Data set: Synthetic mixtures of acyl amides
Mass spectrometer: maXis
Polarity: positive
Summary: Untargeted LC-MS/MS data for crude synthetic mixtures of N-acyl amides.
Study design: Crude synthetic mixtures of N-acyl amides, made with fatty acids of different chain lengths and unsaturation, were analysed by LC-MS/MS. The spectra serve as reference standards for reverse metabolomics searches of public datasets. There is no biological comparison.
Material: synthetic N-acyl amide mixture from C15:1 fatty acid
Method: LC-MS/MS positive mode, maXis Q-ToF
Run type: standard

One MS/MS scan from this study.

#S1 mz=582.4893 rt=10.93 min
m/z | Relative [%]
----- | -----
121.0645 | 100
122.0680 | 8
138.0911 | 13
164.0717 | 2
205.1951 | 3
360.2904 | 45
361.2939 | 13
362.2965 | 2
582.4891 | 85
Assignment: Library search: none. No formula scored well. Small ions: 138.0911 C8H12NO+, 121.0645 C8H9O+.
